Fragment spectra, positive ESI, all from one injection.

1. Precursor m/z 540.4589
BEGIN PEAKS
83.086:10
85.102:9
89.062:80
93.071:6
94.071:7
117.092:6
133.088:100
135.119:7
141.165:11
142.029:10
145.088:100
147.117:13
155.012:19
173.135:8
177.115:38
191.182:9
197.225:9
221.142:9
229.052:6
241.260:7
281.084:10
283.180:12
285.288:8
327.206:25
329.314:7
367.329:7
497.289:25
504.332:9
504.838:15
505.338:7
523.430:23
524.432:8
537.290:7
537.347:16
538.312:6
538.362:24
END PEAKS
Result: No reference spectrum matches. No formula scored well. Mass differences fit NH3 to 523.430. Fragments with one fitting formula: 141.165 C10H21+, 89.062 C4H9O2+, 83.086 C6H11+. Often a marker: 89.062 (polyethylene glycol unit); isomers are possible. It comes off at 7.8 min.

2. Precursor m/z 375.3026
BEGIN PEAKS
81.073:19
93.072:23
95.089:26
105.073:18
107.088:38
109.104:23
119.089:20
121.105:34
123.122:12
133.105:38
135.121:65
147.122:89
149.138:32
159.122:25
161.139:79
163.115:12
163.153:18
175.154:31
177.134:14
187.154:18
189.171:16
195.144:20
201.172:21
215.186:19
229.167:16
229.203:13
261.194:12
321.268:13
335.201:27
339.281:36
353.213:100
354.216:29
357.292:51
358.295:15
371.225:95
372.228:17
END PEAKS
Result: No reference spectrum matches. No formula scored well. Mass differences fit H2O to 357.292, 2 H2O to 339.281, 3 H2O to 321.268. Fragments with one fitting formula: 149.138 C5H17N4O+. It comes off at 7.1 min.

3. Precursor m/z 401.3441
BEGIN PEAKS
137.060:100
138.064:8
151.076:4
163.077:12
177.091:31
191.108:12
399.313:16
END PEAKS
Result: Tentative composition C27H45O2+. This ion alone may not settle the call. It comes off at 8.4 min.

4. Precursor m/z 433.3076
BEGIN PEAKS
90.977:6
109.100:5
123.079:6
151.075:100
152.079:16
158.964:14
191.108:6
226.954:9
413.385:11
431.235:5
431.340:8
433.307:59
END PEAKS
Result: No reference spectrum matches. Ranked ion formulas (unconfirmed): C25H41N2O4+ 0.09. It comes off at 8.7 min.

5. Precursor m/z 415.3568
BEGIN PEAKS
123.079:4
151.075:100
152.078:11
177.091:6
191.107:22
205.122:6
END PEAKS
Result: C28H47O2+; most likely C28H46O2 as [M+H]+. No structure assigned. Class: Prenol lipids. It comes off at 8.6 min.
Candidates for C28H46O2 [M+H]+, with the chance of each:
- CC(C)=CCCC(C)CCCC(C)CCCC1(C)CCc2cc(O)c(C)c(C)c2O1 0.28
- CC(C)=CCCC(C)CCCC(C)CCCC1(C)CCc2c(C)c(O)cc(C)c2O1 0.13
- other 0.59

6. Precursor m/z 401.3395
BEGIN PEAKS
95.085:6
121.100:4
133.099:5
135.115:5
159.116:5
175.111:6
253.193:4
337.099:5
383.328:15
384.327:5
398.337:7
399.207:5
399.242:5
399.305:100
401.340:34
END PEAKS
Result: Tentative composition C27H45O2+. A better scan would help confirm this. Much of the strong signal is not assigned to this ion. It comes off at 9.0 min.

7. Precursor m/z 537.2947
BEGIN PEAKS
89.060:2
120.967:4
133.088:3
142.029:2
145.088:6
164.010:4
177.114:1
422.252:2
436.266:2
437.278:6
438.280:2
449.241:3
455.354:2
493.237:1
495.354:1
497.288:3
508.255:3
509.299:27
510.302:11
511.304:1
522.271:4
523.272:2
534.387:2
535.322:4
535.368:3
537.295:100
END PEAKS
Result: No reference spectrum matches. No formula scored well. Mass differences fit CO to 509.299. Fragments with one fitting formula: 89.060 C4H9O2+. It comes off at 7.9 min.

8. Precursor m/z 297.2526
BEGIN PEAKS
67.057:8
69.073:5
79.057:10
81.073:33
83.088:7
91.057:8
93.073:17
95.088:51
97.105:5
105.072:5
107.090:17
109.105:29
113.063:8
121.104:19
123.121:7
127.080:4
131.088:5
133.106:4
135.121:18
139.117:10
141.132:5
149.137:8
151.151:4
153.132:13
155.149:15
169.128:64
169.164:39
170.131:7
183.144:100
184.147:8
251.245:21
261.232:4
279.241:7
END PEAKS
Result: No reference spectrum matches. No formula scored well. Mass differences fit CH2O2 to 251.245. Fragments with one fitting formula: 83.088 C6H11+. It comes off at 7.0 min.

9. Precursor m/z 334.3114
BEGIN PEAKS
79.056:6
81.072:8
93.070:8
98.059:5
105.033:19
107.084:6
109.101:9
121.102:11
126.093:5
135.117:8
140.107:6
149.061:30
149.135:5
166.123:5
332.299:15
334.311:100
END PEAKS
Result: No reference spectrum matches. No formula scored well. Fragments with one fitting formula: 121.102 C9H13+, 81.072 C6H9+, 79.056 C6H7+. It comes off at 8.5 min.

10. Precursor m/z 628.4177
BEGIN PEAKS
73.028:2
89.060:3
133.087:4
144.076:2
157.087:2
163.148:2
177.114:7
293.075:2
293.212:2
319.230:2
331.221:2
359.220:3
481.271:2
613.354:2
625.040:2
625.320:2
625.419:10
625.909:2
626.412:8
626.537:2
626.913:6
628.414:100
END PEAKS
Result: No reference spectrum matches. No formula scored well. Fragments with one fitting formula: 89.060 C4H9O2+, 73.028 C3H5O2+. Often a marker: 89.060 (polyethylene glycol unit); isomers are possible. It comes off at 8.4 min.

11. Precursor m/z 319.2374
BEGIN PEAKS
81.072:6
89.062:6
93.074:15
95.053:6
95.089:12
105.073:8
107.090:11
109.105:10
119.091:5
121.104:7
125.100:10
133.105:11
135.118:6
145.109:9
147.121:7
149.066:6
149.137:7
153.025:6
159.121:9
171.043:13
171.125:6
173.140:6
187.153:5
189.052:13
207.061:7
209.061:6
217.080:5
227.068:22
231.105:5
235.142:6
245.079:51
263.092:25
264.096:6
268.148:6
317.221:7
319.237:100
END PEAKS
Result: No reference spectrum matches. No formula scored well. Fragments with one fitting formula: 135.118 C10H15+, 81.072 C6H9+. It comes off at 7.0 min.

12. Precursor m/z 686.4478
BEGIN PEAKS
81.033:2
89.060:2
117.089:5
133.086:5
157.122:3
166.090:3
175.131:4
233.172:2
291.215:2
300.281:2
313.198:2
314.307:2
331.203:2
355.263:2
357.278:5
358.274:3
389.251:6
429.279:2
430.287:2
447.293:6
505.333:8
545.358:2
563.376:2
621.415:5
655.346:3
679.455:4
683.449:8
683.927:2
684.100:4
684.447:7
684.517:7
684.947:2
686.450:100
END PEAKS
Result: Tentative composition C35H70KNO7P+. This ion alone may not settle the call. It comes off at 9.0 min.

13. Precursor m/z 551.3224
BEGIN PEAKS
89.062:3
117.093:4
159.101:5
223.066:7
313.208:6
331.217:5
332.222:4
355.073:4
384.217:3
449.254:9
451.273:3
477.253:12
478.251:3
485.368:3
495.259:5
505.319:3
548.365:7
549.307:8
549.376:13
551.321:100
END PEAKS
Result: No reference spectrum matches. No formula scored well. Mass differences fit CH2O2 to 505.319, C4H8 to 495.259. It comes off at 8.4 min.

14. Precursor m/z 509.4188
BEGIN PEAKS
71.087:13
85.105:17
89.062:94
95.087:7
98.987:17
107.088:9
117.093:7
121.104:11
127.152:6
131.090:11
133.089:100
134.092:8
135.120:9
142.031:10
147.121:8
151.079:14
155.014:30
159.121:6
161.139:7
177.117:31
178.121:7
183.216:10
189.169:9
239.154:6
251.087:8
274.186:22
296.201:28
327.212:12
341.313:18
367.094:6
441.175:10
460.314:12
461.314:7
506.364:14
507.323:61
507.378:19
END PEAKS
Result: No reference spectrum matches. No formula scored well. Fragments with one fitting formula: 95.087 C7H11+, 89.062 C4H9O2+, 71.087 C5H11+. Often a marker: 89.062 (polyethylene glycol unit); isomers are possible. It comes off at 7.5 min.

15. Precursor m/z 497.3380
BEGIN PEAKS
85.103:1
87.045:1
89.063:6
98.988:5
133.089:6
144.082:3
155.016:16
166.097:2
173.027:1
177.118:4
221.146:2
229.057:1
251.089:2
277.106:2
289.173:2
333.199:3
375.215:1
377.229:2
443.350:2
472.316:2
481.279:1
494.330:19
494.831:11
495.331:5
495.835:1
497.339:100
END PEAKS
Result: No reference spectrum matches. No formula scored well. Fragments with one fitting formula: 87.045 C4H7O2+, 85.103 C6H13+. It comes off at 7.3 min.

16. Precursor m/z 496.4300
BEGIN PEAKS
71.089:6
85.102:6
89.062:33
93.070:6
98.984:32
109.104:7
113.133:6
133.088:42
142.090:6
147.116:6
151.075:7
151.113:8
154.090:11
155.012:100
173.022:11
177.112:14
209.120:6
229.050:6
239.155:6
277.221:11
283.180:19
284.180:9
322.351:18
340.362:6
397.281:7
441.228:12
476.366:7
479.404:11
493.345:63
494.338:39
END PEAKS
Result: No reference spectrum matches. No formula scored well. Mass differences fit NH3 to 479.404. Fragments with one fitting formula: 113.133 C8H17+, 89.062 C4H9O2+, 85.102 C6H13+. Often a marker: 89.062 (polyethylene glycol unit); isomers are possible. It comes off at 7.9 min.

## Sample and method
Organism or sample type: Homo sapiens
MS platform: impact
Study design: Fecal metabolomics of children and adolescents with type 1 diabetes compared with healthy controls. Stool extracts were analysed by untargeted LC-MS/MS, with solvent, resuspension and no-injection blanks and standard mixes as controls.
Sample metadata: extract: methanol-water (1:1); method: C18 reverse phase, positive ESI, Bruker Maxis Impact; material: feces; clinical group: type 1 diabetes
Title: SEED Grants - - Fecal
